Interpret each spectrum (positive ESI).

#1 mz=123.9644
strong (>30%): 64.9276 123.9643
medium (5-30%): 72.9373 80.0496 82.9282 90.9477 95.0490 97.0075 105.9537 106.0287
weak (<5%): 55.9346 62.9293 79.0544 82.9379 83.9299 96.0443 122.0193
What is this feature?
Likely inorganic or metal-containing ion. (p = 0.80). It comes off at 30 s.

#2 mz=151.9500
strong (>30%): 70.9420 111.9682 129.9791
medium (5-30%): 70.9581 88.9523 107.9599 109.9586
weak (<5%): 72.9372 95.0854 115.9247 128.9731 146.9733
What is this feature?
Likely inorganic or metal-containing ion. (p = 0.80). It comes off at 362 s.

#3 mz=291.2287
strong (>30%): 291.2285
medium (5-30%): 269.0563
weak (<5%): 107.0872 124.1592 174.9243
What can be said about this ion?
Tentative composition C17H32NaO2+. This ion alone may not settle the call. It comes off at 397 s.

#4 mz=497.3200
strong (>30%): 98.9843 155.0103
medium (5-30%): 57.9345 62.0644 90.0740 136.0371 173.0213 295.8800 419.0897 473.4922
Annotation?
A weak lead: LPG O-18:1, C24H49O8P, [M+H]+. (p = 0.54). It comes off at 455 s.
Peak formulas, by exact mass: m/z 173.0213 C3H10O6P+; m/z 155.0103 C3H8O5P+; m/z 98.9843 H4O4P+

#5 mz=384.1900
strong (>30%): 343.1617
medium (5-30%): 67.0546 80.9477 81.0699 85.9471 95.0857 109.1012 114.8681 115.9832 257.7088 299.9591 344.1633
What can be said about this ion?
Unassigned. It comes off at 473 s.

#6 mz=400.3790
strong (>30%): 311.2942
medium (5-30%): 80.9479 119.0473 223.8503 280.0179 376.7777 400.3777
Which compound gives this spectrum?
Tentative composition C24H50NO3+. (p = 0.50). It comes off at 477 s.
Peak formulas, by exact mass: m/z 400.3777 precursor; m/z 311.2942 C20H39O2+

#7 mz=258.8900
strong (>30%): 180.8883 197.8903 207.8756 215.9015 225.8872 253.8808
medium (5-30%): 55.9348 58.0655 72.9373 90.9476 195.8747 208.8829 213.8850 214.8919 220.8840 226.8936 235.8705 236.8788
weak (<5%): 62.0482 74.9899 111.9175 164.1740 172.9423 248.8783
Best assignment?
Likely inorganic or metal-containing ion. (p = 0.80). It comes off at 718 s.

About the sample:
Source: Rattus
Instrument: Q Exactive
Preparation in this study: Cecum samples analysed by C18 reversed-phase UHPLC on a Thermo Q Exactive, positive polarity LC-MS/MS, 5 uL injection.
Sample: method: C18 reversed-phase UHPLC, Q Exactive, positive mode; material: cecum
Dataset: SEED - Rat Cecum
